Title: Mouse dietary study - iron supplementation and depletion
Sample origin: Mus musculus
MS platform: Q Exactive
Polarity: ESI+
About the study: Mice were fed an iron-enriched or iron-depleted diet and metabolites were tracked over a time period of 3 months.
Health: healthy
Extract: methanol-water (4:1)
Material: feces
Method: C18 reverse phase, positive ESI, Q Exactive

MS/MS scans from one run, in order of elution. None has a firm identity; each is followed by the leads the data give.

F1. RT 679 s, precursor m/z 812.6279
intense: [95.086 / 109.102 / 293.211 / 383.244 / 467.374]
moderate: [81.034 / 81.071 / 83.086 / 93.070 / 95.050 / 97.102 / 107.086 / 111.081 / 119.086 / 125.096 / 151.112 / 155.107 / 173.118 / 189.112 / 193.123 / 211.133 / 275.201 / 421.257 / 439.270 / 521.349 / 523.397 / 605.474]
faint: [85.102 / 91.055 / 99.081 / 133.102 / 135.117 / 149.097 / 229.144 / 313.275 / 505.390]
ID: Small ions: 173.118 C9H17O3+, 155.107 C9H15O2+, 151.112 C10H15O+, 149.097 C10H13O+, 135.117 C10H15+, 133.102 C10H13+, 125.096 C8H13O+, 119.086 C9H11+, 111.081 C7H11O+, 109.102 C8H13+, 107.086 C8H11+, 99.081 C6H11O+, 97.102 C7H13+, 95.086 C7H11+, 95.050 C6H7O+, 93.070 C7H9+, 91.055 C7H7+, 85.102 C6H13+, 83.086 C6H11+, 81.071 C6H9+, 81.034 C5H5O+.

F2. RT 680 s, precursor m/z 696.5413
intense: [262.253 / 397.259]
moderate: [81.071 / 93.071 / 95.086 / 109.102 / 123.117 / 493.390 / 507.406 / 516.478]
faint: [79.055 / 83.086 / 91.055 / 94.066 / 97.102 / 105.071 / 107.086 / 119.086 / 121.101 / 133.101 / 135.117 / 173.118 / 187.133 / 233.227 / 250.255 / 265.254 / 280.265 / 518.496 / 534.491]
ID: A weak lead: HexCer 34:3;O2, C40H73NO8, [M+H]+. This scan alone may not settle the call. Confidence 0.51.
Assigned peaks: m/z 534.491 C34H64NO3+; m/z 518.496 C34H64NO2+; m/z 516.478 C34H62NO2+; m/z 507.406 C31H55O5+; m/z 493.390 C30H53O5+; m/z 397.259 C22H37O6+; m/z 280.265 C18H34NO+; m/z 262.253 C18H32N+; m/z 250.255 C17H32N+; m/z 187.133 C10H19O3+; m/z 173.118 C9H17O3+; m/z 135.117 C10H15+; m/z 133.101 C10H13+; m/z 123.117 C9H15+; m/z 121.101 C9H13+; m/z 119.086 C9H11+; m/z 109.102 C8H13+; m/z 107.086 C8H11+; m/z 97.102 C7H13+; m/z 95.086 C7H11+; m/z 94.066 C6H8N+; m/z 93.071 C7H9+; m/z 83.086 C6H11+; m/z 81.071 C6H9+; m/z 79.055 C6H7+

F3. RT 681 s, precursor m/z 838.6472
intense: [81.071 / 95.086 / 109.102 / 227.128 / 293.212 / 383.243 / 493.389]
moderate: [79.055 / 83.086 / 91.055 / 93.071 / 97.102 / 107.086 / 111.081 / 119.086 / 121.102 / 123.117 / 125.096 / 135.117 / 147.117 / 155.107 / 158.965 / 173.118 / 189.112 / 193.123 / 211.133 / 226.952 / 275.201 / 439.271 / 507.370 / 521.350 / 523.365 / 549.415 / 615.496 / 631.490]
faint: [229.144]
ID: Small ions: 173.118 C9H17O3+, 155.107 C9H15O2+, 147.117 C11H15+, 135.117 C10H15+, 125.096 C8H13O+, 123.117 C9H15+, 121.102 C9H13+, 119.086 C9H11+, 111.081 C7H11O+, 109.102 C8H13+, 107.086 C8H11+, 97.102 C7H13+, 95.086 C7H11+, 93.071 C7H9+, 91.055 C7H7+, 83.086 C6H11+, 81.071 C6H9+, 79.055 C6H7+.

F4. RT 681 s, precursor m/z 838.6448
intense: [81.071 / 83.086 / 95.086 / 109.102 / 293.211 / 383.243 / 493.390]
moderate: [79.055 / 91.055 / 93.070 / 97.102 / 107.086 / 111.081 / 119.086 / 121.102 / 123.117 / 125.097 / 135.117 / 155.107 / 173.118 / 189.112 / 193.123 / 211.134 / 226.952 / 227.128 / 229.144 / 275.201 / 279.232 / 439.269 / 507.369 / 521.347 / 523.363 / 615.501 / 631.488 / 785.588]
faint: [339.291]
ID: Small ions: 173.118 C9H17O3+, 155.107 C9H15O2+, 135.117 C10H15+, 125.097 C8H13O+, 123.117 C9H15+, 121.102 C9H13+, 119.086 C9H11+, 111.081 C7H11O+, 109.102 C8H13+, 107.086 C8H11+, 97.102 C7H13+, 95.086 C7H11+, 93.070 C7H9+, 91.055 C7H7+, 83.086 C6H11+, 81.071 C6H9+, 79.055 C6H7+.

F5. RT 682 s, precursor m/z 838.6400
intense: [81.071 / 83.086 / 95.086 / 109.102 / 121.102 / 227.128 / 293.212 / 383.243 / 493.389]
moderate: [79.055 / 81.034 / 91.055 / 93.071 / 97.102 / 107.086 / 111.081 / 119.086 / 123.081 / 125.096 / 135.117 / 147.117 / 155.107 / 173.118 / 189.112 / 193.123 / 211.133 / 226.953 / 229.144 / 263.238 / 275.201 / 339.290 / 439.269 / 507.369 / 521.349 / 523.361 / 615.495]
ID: Small ions: 173.118 C9H17O3+, 155.107 C9H15O2+, 147.117 C11H15+, 135.117 C10H15+, 125.096 C8H13O+, 121.102 C9H13+, 119.086 C9H11+, 111.081 C7H11O+, 109.102 C8H13+, 107.086 C8H11+, 97.102 C7H13+, 95.086 C7H11+, 93.071 C7H9+, 83.086 C6H11+, 81.071 C6H9+, 81.034 C5H5O+, 79.055 C6H7+.

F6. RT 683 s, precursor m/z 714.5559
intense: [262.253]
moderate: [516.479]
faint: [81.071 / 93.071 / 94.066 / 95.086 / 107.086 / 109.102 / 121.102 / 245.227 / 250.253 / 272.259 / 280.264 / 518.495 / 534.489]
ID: A weak lead: HexCer 34:2;O3, C40H75NO9, [M+H]+. Confidence 0.63.
Assigned peaks: m/z 534.489 C34H64NO3+; m/z 516.479 C34H62NO2+; m/z 280.264 C18H34NO+; m/z 262.253 C18H32N+; m/z 250.253 C17H32N+; m/z 245.227 C18H29+; m/z 121.102 C9H13+; m/z 95.086 C7H11+; m/z 94.066 C6H8N+; m/z 81.071 C6H9+

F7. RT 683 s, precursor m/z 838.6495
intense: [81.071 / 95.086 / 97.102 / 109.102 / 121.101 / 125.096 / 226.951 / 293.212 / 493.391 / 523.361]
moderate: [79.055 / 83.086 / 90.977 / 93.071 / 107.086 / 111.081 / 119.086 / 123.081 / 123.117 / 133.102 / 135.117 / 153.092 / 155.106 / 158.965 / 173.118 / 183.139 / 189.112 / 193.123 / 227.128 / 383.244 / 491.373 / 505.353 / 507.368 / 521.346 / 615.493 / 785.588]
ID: Small ions: 173.118 C9H17O3+, 153.092 C9H13O2+, 135.117 C10H15+, 133.102 C10H13+, 125.096 C8H13O+, 123.117 C9H15+, 123.081 C8H11O+, 121.101 C9H13+, 119.086 C9H11+, 111.081 C7H11O+, 109.102 C8H13+, 107.086 C8H11+, 97.102 C7H13+, 95.086 C7H11+, 81.071 C6H9+, 79.055 C6H7+.

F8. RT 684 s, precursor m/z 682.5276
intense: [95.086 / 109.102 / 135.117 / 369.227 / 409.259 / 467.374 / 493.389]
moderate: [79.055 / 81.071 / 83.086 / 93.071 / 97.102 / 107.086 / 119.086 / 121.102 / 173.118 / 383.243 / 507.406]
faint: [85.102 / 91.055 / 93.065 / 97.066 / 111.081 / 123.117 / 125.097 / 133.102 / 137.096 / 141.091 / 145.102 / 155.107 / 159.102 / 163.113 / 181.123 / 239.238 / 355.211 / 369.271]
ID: Best ion formula, uncertain: C39H72NO8+.
Assigned peaks: m/z 507.406 C31H55O5+; m/z 493.389 C30H53O5+; m/z 467.374 C28H51O5+; m/z 409.259 C23H37O6+; m/z 383.243 C21H35O6+; m/z 369.227 C20H33O6+; m/z 239.238 C16H31O+; m/z 181.123 C11H17O2+; m/z 173.118 C9H17O3+; m/z 163.113 C11H15O+; m/z 159.102 C8H15O3+; m/z 155.107 C9H15O2+; m/z 145.102 C11H13+; m/z 137.096 C9H13O+; m/z 135.117 C10H15+; m/z 133.102 C10H13+; m/z 123.117 C9H15+; m/z 121.102 C9H13+; m/z 119.086 C9H11+; m/z 111.081 C7H11O+; m/z 109.102 C8H13+; m/z 107.086 C8H11+; m/z 97.102 C7H13+; m/z 97.066 C6H9O+; m/z 95.086 C7H11+; m/z 93.071 C7H9+; m/z 91.055 C7H7+; m/z 85.102 C6H13+; m/z 83.086 C6H11+; m/z 81.071 C6H9+; m/z 79.055 C6H7+

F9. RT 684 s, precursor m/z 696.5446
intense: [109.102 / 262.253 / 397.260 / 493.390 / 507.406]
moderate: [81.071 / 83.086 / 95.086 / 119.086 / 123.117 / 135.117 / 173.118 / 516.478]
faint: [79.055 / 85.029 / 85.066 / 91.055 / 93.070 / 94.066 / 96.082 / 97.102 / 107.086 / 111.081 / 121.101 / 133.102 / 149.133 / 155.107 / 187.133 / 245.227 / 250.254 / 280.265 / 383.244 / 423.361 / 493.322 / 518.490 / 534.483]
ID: Small ions: 173.118 C9H17O3+, 135.117 C10H15+, 133.102 C10H13+, 123.117 C9H15+, 121.101 C9H13+, 119.086 C9H11+, 109.102 C8H13+, 107.086 C8H11+, 97.102 C7H13+, 95.086 C7H11+, 93.070 C7H9+, 91.055 C7H7+, 85.066 C5H9O+, 83.086 C6H11+, 81.071 C6H9+, 79.055 C6H7+. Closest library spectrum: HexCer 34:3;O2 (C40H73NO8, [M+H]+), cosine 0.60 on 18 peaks; too weak to name it.

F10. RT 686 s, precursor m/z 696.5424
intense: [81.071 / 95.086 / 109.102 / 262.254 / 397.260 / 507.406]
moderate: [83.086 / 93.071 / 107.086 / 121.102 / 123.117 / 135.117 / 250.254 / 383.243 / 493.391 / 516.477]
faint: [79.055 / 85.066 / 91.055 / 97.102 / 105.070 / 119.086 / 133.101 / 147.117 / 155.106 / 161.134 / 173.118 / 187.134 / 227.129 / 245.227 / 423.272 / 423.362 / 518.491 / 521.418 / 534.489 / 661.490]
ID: Likely formula C40H73NO8 ([M+H]+, ion C40H74NO8+). Likely class: Sphingolipids. This scan alone may not settle the call. Confidence 0.81.
Assigned peaks: m/z 534.489 C34H64NO3+; m/z 507.406 C31H55O5+; m/z 493.391 C30H53O5+; m/z 397.260 C22H37O6+; m/z 262.254 C18H32N+; m/z 250.254 C17H32N+; m/z 245.227 C18H29+; m/z 227.129 C12H19O4+; m/z 187.134 C10H19O3+; m/z 173.118 C9H17O3+; m/z 161.134 C12H17+; m/z 155.106 C9H15O2+; m/z 147.117 C11H15+; m/z 135.117 C10H15+; m/z 133.101 C10H13+; m/z 123.117 C9H15+; m/z 121.102 C9H13+; m/z 119.086 C9H11+; m/z 109.102 C8H13+; m/z 107.086 C8H11+; m/z 105.070 C8H9+; m/z 97.102 C7H13+; m/z 95.086 C7H11+; m/z 93.071 C7H9+; m/z 91.055 C7H7+; m/z 85.066 C5H9O+; m/z 83.086 C6H11+; m/z 81.071 C6H9+; m/z 79.055 C6H7+

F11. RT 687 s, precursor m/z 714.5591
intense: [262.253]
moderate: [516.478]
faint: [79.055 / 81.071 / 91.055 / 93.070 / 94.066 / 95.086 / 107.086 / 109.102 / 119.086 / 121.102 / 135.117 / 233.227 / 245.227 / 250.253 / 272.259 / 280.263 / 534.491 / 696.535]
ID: Small ions: 121.102 C9H13+, 95.086 C7H11+, 94.066 C6H8N+. Candidate ion formulas, none certain: C44H77NO4P+ (score 0.21, explains 92%); C37H77N3NaO8+ (score 0.15, explains 93%).

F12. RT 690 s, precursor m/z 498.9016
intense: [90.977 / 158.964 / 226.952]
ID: Reads as salt cluster ion (C7H3O10F6Na6+). Confidence 0.96.

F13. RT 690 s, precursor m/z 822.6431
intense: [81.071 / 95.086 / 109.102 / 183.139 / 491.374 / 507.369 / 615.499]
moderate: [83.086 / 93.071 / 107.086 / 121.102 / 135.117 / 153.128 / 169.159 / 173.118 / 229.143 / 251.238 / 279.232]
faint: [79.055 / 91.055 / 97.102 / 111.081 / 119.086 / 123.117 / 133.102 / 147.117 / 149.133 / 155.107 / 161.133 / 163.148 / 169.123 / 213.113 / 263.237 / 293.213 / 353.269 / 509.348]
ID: Small ions: 173.118 C9H17O3+, 169.159 C11H21O+, 169.123 C10H17O2+, 163.148 C12H19+, 161.133 C12H17+, 155.107 C9H15O2+, 153.128 C10H17O+, 149.133 C11H17+, 147.117 C11H15+, 135.117 C10H15+, 133.102 C10H13+, 123.117 C9H15+, 121.102 C9H13+, 119.086 C9H11+, 111.081 C7H11O+, 109.102 C8H13+, 107.086 C8H11+, 97.102 C7H13+, 95.086 C7H11+, 93.071 C7H9+, 91.055 C7H7+, 83.086 C6H11+, 81.071 C6H9+.

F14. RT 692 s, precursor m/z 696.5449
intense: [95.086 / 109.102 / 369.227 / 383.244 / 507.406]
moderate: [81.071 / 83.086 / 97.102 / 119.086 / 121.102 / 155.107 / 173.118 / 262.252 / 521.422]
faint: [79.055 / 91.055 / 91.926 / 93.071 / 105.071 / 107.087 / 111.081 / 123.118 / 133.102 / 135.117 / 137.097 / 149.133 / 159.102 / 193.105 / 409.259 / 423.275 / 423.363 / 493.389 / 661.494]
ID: Small ions: 173.118 C9H17O3+, 155.107 C9H15O2+, 149.133 C11H17+, 135.117 C10H15+, 123.118 C9H15+, 119.086 C9H11+, 111.081 C7H11O+, 109.102 C8H13+, 95.086 C7H11+, 91.055 C7H7+, 79.055 C6H7+.

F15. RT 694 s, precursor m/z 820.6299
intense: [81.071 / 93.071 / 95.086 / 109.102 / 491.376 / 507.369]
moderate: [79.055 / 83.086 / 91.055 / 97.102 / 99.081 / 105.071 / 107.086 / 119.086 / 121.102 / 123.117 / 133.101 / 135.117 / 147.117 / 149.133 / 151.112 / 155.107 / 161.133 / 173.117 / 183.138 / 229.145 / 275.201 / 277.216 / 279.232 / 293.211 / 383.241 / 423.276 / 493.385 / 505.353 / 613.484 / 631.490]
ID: Small ions: 173.117 C9H17O3+, 161.133 C12H17+, 155.107 C9H15O2+, 151.112 C10H15O+, 149.133 C11H17+, 147.117 C11H15+, 135.117 C10H15+, 133.101 C10H13+, 123.117 C9H15+, 121.102 C9H13+, 119.086 C9H11+, 109.102 C8H13+, 107.086 C8H11+, 105.071 C8H9+, 99.081 C6H11O+, 97.102 C7H13+, 95.086 C7H11+, 93.071 C7H9+, 91.055 C7H7+, 83.086 C6H11+, 81.071 C6H9+, 79.055 C6H7+. Possible markers: 91.055 (benzyl or tropylium).

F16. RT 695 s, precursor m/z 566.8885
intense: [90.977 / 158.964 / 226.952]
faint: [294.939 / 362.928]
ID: Likely inorganic or metal-containing ion. Confidence 0.80.
